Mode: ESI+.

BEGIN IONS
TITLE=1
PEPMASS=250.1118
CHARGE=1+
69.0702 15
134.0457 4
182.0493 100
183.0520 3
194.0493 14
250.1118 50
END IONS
Tentatively N-(3-methylbut-2-enyl)-2-methylsulfanyl-7H-purin-6-amine, CSc1nc(NCC=C(C)C)c2[nH]cnc2n1 (C11H15N5S, [M+H]+). (p = 0.62). It comes off at 4.2 min.
Peaks: 69.0702 C5H9+ | 182.0493 C6H8N5S+ (C5H8 lost) | 194.0493 C7H8N5S+ (C4H8 lost) | 250.1118 precursor
Possible structures for C11H15N5S [M+H]+ (probability): N-(3-methylbut-2-enyl)-2-methylsulfanyl-7H-purin-6-amine, CSc1nc(NCC=C(C)C)c2[nH]cnc2n1 0.62 | something else 0.38

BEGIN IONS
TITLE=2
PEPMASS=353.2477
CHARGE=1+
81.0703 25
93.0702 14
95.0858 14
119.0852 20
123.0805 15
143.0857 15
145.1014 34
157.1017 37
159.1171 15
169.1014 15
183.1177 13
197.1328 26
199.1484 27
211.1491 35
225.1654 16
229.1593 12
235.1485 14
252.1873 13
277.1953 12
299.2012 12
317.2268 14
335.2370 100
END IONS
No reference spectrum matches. No formula scored well. Precursor loses H2O to 335.2370, 2 H2O to 317.2268. By mass alone: 169.1014 C13H13+, 159.1171 C12H15+, 157.1017 C12H13+, 145.1014 C11H13+, 143.0857 C11H11+, 123.0805 C8H11O+, 119.0852 C9H11+, 95.0858 C7H11+, 93.0702 C7H9+, 81.0703 C6H9+. It comes off at 4.2 min.

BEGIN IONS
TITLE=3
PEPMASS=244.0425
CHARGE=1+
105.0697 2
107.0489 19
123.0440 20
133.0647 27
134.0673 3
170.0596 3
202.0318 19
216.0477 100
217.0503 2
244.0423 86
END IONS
Tentative composition C13H10NO2S+. (p = 0.78). It comes off at 4.2 min.
Peaks: 107.0489 C7H7O+ | 123.0440 C7H7O2+ | 202.0318 C11H8NOS+ (C2H2O lost) | 216.0477 C12H10NOS+ (CO lost) | 244.0423 precursor

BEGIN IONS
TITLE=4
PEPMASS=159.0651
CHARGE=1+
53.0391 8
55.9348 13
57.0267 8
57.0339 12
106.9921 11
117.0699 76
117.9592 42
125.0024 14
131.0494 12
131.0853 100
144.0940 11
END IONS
Tentative composition C7H11O4+. A better scan would help confirm this. It comes off at 4.2 min.

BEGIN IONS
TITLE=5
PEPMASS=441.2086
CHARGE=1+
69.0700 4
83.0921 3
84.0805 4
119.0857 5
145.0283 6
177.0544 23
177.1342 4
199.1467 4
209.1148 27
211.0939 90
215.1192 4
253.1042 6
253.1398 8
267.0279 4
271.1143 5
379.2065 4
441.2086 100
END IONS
C20H34NaO9+; most likely C20H34O9 as [M+Na]+. No structure assigned. A better scan would help confirm this. (p = 0.76). It comes off at 4.3 min.
Peaks: 69.0700 C5H9+ | 119.0857 C9H11+ | 145.0283 C9H5O2+ | 177.0544 C10H9O3+ | 209.1148 C10H18NaO3+ | 211.0939 C9H16NaO4+ | 253.1042 C11H18NaO5+ | 253.1398 C12H22NaO4+ | 271.1143 C11H20NaO6+ | 441.2086 precursor

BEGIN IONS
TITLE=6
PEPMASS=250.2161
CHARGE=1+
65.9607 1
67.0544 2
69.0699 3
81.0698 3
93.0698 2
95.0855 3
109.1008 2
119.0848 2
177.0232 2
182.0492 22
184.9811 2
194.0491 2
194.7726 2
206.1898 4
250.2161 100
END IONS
Ion formula C16H28NO+; adduct and structure open. A better scan would help confirm this. It comes off at 4.3 min.

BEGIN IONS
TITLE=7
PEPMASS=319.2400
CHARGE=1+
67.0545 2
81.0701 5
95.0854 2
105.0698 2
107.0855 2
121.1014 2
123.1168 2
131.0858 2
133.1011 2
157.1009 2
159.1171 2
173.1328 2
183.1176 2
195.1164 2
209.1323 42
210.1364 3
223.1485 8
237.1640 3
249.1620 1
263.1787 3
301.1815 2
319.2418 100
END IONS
Tentative composition C24H31+. A better scan would help confirm this. (p = 0.58). It comes off at 4.3 min.
Peaks: 81.0701 C6H9+ | 95.0854 C7H11+ | 105.0698 C8H9+ | 107.0855 C8H11+ | 121.1014 C9H13+ | 123.1168 C9H15+ | 131.0858 C10H11+ | 133.1011 C10H13+ | 157.1009 C12H13+ | 159.1171 C12H15+ | 195.1164 C15H15+ | 209.1323 C16H17+ | 223.1485 C17H19+ (C7H12 lost) | 237.1640 C18H21+ (C6H10 lost) | 263.1787 C20H23+ (C4H8 lost) | 319.2418 precursor

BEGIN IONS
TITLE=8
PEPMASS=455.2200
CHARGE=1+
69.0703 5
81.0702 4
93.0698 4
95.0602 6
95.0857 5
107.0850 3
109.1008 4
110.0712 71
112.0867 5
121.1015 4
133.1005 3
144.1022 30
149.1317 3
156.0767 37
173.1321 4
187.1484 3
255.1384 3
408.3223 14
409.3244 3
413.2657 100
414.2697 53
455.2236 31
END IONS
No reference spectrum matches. No formula scored well. By mass alone: 156.0767 C6H10N3O2+, 144.1022 C7H14NO2+, 112.0867 C5H10N3+, 110.0712 C5H8N3+, 95.0602 C5H7N2+, 69.0703 C5H9+. Commonly read as 110.0712 (histidine immonium), though other structures fit. It comes off at 4.3 min.

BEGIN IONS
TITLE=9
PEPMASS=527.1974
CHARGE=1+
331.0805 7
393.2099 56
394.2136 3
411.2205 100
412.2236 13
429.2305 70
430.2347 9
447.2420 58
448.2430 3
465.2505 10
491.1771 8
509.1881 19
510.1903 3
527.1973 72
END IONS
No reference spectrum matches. Ranked ion formulas (unconfirmed): C25H36ClN2O6S+, score 0.11. Precursor loses H2O to 509.1881, SO3 to 447.2420. It comes off at 4.3 min.

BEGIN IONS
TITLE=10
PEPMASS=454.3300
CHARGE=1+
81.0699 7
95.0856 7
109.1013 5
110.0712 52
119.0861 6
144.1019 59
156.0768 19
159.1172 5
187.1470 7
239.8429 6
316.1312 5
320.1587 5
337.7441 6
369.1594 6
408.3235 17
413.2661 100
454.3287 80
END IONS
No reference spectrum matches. No formula scored well. Precursor loses CH2O2 to 408.3235. By mass alone: 156.0768 C6H10N3O2+, 144.1019 C7H14NO2+, 119.0861 C9H11+, 110.0712 C5H8N3+, 109.1013 C8H13+, 95.0856 C7H11+, 81.0699 C6H9+. Commonly read as 110.0712 (histidine immonium), though other structures fit. It comes off at 4.3 min.

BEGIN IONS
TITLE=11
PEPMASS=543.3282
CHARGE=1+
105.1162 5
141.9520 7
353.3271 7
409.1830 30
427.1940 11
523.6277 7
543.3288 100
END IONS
Tentative composition C30H48NaO7+. A better scan would help confirm this. It comes off at 4.3 min.

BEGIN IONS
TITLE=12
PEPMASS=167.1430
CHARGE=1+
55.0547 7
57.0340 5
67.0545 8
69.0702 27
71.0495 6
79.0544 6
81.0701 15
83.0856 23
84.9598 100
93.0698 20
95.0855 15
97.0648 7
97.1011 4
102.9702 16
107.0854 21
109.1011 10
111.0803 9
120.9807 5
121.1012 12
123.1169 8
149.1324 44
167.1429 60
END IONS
Ion formula C11H19O+; adduct and structure open. (p = 1.00). It comes off at 4.4 min.
Peaks: 55.0547 C4H7+ | 57.0340 C3H5O+ | 67.0545 C5H7+ | 69.0702 C5H9+ (C6H10O lost) | 71.0495 C4H7O+ (C7H12 lost) | 79.0544 C6H7+ (C5H12O lost) | 81.0701 C6H9+ (C5H10O lost) | 83.0856 C6H11+ (C5H8O lost) | 93.0698 C7H9+ (C4H10O lost) | 95.0855 C7H11+ (C4H8O lost) | 97.0648 C6H9O+ (C5H10 lost) | 97.1011 C7H13+ (C4H6O lost) | 107.0854 C8H11+ (C3H8O lost) | 109.1011 C8H13+ (C3H6O lost) | 111.0803 C7H11O+ (C4H8 lost) | 121.1012 C9H13+ (C2H6O lost) | 123.1169 C9H15+ (C2H4O lost) | 149.1324 C11H17+ (H2O lost) | 167.1429 precursor

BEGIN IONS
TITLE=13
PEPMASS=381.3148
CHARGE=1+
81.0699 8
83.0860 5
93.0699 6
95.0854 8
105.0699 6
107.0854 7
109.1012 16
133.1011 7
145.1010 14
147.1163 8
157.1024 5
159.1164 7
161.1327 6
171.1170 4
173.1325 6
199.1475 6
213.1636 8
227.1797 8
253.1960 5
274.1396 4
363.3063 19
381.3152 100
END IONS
Ion formula C27H41O+; adduct and structure open. Class: Steroids and steroid derivatives. (p = 1.00). It comes off at 4.4 min.
Peaks: 81.0699 C6H9+ | 83.0860 C6H11+ | 93.0699 C7H9+ | 95.0854 C7H11+ | 105.0699 C8H9+ | 107.0854 C8H11+ | 109.1012 C8H13+ | 133.1011 C10H13+ | 145.1010 C11H13+ | 147.1163 C11H15+ | 159.1164 C12H15+ | 161.1327 C12H17+ | 171.1170 C13H15+ | 173.1325 C13H17+ | 199.1475 C15H19+ | 213.1636 C16H21+ | 227.1797 C17H23+ | 253.1960 C19H25+ | 381.3152 precursor
Possible structures (probability): Secalciferol, C=C1CCC(O)CC1=CC=C1CCCC2(C)C1CCC2C(C)CCC(O)C(C)(C)O as [M+H-2H2O]+ 0.08 | C=C(C)C=CC=C(C)C1=CCC2C3CCC4CC(O)CCC4(C)C3CCC12C as [M+H]+ 0.04 | CC(C)C(=O)C=CC(C)C1CCC2C3CC=C4CC(O)CCC4(C)C3CCC12C as [M+H-H2O]+ 0.03 | something else 0.85

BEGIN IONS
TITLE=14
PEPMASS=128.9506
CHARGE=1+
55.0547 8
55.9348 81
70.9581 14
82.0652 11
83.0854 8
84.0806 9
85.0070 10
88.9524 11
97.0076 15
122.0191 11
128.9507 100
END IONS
Likely inorganic or metal-containing ion. (p = 0.80). It comes off at 4.5 min.

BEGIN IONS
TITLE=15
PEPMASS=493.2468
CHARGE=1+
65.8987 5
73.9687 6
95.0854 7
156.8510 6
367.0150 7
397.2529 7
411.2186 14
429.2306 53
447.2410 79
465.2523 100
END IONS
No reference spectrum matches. Ranked ion formulas (unconfirmed): C32H33N2O3+, score 0.28. Precursor loses CO to 465.2523, CH2O2 to 447.2410, CH2O2 + H2O to 429.2306. By mass alone: 95.0854 C7H11+. It comes off at 4.5 min.

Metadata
Source: Mus musculus
Acquired on: Q Exactive
Latitude and longitude as deposited: 42.06 N, 87.67 W
Extract: methanol-water (1:1)
Treatment: BBS (control)
Strain: C57BL/6N
Sleep: sleep deprivation
Material: stool
Method: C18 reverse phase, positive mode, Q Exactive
Time: post stress
Project: ONR Primary - Stool
MassIVE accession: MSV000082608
